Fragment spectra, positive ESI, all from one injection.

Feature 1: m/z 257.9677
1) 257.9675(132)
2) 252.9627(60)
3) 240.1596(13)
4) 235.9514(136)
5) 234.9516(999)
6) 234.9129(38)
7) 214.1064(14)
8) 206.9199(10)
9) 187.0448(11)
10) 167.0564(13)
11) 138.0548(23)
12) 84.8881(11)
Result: Reads as inorganic or metal-containing ion. A better scan would help confirm this. Elutes at 1.9 min.

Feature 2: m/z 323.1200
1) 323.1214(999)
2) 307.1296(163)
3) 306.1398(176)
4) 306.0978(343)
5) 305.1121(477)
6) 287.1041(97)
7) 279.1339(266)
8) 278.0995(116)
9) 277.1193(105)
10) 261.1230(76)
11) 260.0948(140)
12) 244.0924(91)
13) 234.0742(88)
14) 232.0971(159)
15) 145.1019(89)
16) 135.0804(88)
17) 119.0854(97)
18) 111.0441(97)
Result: Mass differences fit CH3NO to 278.0995. Low-mass fragments fit 145.1019 C11H13+, 119.0854 C9H11+. Elutes at 1.9 min.

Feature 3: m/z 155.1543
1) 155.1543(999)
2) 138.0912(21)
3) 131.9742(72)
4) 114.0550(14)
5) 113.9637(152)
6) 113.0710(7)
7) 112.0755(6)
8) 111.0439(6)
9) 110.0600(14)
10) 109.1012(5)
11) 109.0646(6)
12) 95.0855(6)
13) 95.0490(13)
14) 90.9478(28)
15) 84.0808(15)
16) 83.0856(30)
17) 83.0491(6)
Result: Low-mass fragments fit 84.0808 C5H10N+, 83.0856 C6H11+. Elutes at 1.9 min.

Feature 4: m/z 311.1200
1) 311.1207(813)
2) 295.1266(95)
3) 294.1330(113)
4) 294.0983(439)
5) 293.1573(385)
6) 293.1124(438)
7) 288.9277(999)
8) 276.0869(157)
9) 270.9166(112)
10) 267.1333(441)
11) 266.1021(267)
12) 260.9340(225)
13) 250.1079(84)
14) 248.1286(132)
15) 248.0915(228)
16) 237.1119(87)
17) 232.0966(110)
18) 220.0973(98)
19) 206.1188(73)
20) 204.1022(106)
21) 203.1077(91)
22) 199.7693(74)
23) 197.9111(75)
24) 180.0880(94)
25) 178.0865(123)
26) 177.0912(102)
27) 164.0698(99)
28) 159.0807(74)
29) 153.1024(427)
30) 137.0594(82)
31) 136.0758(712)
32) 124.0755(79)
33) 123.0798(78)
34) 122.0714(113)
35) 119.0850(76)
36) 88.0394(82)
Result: Low-mass fragments fit 119.0850 C9H11+, 88.0394 C3H6NO2+. Elutes at 1.9 min.

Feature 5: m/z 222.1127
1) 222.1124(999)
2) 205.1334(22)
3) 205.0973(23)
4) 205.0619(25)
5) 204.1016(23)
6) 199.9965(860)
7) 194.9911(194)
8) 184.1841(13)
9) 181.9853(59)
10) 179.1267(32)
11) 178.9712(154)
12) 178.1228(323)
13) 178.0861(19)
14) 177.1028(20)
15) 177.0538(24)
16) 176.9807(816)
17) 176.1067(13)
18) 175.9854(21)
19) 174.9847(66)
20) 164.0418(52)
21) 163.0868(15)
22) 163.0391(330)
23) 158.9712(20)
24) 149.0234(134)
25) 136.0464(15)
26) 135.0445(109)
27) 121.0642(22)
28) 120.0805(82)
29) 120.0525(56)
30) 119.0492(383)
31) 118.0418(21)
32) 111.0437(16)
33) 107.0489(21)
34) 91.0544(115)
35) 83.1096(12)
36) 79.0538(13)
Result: Ion formula C12H16NO3+; adduct and structure open. A better scan would help confirm this. Elutes at 2.0 min.

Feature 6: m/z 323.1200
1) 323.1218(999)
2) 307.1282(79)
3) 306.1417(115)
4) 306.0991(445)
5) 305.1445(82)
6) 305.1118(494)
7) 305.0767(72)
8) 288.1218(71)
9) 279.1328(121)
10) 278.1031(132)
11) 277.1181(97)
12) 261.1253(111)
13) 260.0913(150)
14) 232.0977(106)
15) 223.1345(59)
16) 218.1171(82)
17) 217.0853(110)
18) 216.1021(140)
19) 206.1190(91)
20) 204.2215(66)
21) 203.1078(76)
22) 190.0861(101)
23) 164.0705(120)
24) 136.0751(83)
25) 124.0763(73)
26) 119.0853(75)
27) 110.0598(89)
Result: Low-mass fragments fit 124.0763 C7H10NO+, 119.0853 C9H11+. Elutes at 2.0 min.

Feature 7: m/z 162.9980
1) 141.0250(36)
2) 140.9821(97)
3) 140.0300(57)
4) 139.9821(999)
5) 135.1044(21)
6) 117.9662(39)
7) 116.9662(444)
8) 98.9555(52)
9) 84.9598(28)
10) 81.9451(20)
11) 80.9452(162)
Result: Reads as inorganic or metal-containing ion. Elutes at 2.0 min.

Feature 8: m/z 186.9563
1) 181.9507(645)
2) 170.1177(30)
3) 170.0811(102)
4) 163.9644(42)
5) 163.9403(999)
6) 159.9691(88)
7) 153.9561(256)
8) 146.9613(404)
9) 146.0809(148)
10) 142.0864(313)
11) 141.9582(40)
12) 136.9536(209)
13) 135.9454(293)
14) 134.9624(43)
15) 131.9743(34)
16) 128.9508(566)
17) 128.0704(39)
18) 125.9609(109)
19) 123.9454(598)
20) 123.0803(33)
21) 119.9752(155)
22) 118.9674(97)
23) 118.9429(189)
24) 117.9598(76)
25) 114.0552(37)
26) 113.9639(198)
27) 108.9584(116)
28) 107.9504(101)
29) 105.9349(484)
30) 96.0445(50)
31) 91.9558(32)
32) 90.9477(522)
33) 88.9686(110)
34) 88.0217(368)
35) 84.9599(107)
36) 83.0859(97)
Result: Reads as inorganic or metal-containing ion. Elutes at 2.0 min.

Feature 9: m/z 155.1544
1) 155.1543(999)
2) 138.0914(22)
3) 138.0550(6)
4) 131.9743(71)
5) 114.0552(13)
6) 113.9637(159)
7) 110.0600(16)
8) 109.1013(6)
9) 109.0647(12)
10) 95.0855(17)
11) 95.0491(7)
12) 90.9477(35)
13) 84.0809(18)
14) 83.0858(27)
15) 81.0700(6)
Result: Low-mass fragments fit 95.0855 C7H11+, 84.0809 C5H10N+, 83.0858 C6H11+. Elutes at 2.0 min.

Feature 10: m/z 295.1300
1) 295.1270(999) <C14H19N2O5+ (precursor)>
2) 279.1328(88)
3) 279.0999(85)
4) 278.1762(53)
5) 278.1026(336) <C14H16NO5+>
6) 277.9657(229)
7) 277.1469(61)
8) 277.1181(360) <C14H17N2O4+>
9) 272.9185(68)
10) 259.1039(54)
11) 254.9096(97)
12) 251.1387(223) <C13H19N2O3+>
13) 251.1025(58) <C12H15N2O4+>
14) 250.1082(69) <C13H16NO4+>
15) 249.9732(175)
16) 249.1227(102) <C13H17N2O3+>
17) 234.1117(59) <C13H16NO3+>
18) 232.0973(92) <C13H14NO3+>
19) 206.0810(54) <C11H12NO3+>
20) 204.1017(62) <C12H14NO2+>
21) 203.1083(50)
22) 189.0898(57)
23) 178.1228(49) <C11H16NO+>
24) 161.0956(76) <C11H13O+>
25) 148.0756(62) <C9H10NO+>
26) 124.0759(48) <C7H10NO+>
27) 110.0598(52) <C6H8NO+>
28) 108.0367(54)
29) 98.0601(58) <C5H8NO+>
30) 95.0496(47) <C6H7O+>
31) 84.9597(52)
Result: Tentative composition C14H19N2O5+. A better scan would help confirm this. Elutes at 2.0 min.

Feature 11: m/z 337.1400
1) 337.1387(999) <C16H21N2O6+ (precursor)>
2) 321.1082(106) <C15H17N2O6+>
3) 320.1535(72)
4) 320.1163(414)
5) 320.0767(121)
6) 319.1277(379) <C16H19N2O5+>
7) 319.0905(96)
8) 308.9132(98)
9) 302.1026(76) <C16H16NO5+>
10) 301.8518(69)
11) 301.1172(77) <C16H17N2O4+>
12) 293.1479(128) <C15H21N2O4+>
13) 292.1219(131)
14) 276.1247(69) <C15H18NO4+>
15) 275.1405(106) <C15H19N2O3+>
16) 274.1081(129) <C15H16NO4+>
17) 273.1128(104)
18) 221.0970(70)
19) 199.0748(68) <C13H11O2+>
20) 194.0802(63) <C10H12NO3+>
21) 193.0299(65)
22) 176.1068(116) <C11H14NO+>
23) 168.0647(79) <C8H10NO3+>
24) 150.0554(68) <C8H8NO2+>
25) 146.9338(61)
26) 140.0702(55) <C7H10NO2+>
27) 125.0595(71) <C7H9O2+>
28) 110.0602(64) <C6H8NO+>
29) 99.0437(68) <C5H7O2+>
30) 79.0545(51) <C6H7+>
Result: Tentative composition C16H21N2O6+. A better scan would help confirm this. Elutes at 2.0 min.

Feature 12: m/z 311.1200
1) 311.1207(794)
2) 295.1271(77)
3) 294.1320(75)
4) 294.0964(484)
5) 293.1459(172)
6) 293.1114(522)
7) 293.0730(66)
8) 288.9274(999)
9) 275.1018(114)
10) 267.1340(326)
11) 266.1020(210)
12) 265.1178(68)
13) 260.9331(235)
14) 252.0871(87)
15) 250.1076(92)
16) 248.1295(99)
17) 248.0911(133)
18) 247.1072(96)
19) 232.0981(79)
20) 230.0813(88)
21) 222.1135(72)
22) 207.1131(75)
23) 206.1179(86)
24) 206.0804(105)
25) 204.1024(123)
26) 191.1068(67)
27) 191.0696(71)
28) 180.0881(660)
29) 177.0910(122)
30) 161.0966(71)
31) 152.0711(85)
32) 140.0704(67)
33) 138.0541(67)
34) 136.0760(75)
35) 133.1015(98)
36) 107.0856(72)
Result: Low-mass fragments fit 152.0711 C8H10NO2+, 136.0760 C8H10NO+, 133.1015 C10H13+, 107.0856 C8H11+. Elutes at 2.0 min.

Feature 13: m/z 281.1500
1) 281.1495(999) <C14H21N2O4+ (precursor)>
2) 265.1175(34) <C13H17N2O4+>
3) 264.1231(114) <C14H18NO4+>
4) 264.0865(33)
5) 263.1391(240) <C14H19N2O3+>
6) 263.1032(53)
7) 258.9390(25)
8) 257.9679(153)
9) 246.1124(38) <C14H16NO3+>
10) 245.1291(199) <C14H17N2O2+>
11) 237.1228(140) <C12H17N2O3+>
12) 237.0878(27) <C11H13N2O4+>
13) 236.1278(57) <C13H18NO3+>
14) 236.0918(51) <C12H14NO4+>
15) 235.9530(26)
16) 234.9519(266)
17) 224.0915(34) <C11H14NO4+>
18) 221.0944(30)
19) 220.0973(43) <C12H14NO3+>
20) 218.0818(106) <C12H12NO3+>
21) 192.1014(47) <C11H14NO2+>
22) 191.1066(34) <C12H15O2+>
23) 178.0853(80) <C10H12NO2+>
24) 176.1071(40) <C11H14NO+>
25) 161.0962(32) <C11H13O+>
26) 155.0836(26)
27) 150.0910(27) <C9H12NO+>
28) 149.0964(79) <C10H13O+>
29) 143.0863(31) <C11H11+>
30) 125.0600(31) <C7H9O2+>
31) 124.0758(46) <C7H10NO+>
32) 123.0792(104)
33) 121.1008(29) <C9H13+>
34) 119.0851(40) <C9H11+>
35) 110.0597(38) <C6H8NO+>
36) 107.0850(32) <C8H11+>
Result: Tentative composition C14H21N2O4+. A better scan would help confirm this. Elutes at 2.0 min.

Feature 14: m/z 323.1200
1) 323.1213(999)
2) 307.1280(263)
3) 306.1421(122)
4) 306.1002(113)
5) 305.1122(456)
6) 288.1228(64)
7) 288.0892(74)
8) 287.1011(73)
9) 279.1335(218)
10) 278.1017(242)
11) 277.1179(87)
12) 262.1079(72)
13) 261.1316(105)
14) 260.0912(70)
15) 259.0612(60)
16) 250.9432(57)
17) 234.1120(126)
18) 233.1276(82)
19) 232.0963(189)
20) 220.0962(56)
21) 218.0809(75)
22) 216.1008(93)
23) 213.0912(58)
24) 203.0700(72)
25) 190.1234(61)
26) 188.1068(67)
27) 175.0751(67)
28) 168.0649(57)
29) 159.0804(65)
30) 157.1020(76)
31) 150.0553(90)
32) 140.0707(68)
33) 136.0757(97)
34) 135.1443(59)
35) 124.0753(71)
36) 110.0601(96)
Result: Ranked ion formulas (unconfirmed): C13H20N2NaO6+, score 0.26. Low-mass fragments fit 157.1020 C12H13+. Elutes at 2.1 min.

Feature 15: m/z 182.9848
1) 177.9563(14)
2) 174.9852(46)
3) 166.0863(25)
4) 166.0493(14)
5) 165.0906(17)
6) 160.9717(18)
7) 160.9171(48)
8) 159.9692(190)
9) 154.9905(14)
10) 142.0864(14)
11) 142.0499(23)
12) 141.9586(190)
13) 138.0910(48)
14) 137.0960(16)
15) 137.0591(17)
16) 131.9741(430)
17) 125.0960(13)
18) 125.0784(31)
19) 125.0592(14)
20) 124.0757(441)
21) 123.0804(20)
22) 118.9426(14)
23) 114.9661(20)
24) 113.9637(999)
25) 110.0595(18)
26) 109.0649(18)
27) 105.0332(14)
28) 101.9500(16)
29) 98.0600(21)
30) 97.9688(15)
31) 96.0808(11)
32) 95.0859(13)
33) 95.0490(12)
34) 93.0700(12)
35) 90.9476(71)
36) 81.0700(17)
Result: Reads as inorganic or metal-containing ion. Elutes at 2.1 min.

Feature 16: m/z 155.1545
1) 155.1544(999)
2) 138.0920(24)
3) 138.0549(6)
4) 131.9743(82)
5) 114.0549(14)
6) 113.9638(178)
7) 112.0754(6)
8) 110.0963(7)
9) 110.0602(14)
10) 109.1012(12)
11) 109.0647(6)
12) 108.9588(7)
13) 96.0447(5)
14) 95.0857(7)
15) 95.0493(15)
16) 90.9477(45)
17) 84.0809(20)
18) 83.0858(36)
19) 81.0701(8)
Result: Low-mass fragments fit 109.1012 C8H13+, 84.0809 C5H10N+, 83.0858 C6H11+. Elutes at 2.1 min.

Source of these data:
Source given for the study: environmental samples
Instrument: Q Exactive
Preparation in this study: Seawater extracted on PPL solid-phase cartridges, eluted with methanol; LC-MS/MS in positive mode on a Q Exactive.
Method: positive mode
Material: seawater dissolved organic matter
Extract: PPL solid-phase extraction
Study: Marine DOM Hawaii K-Bay Survey
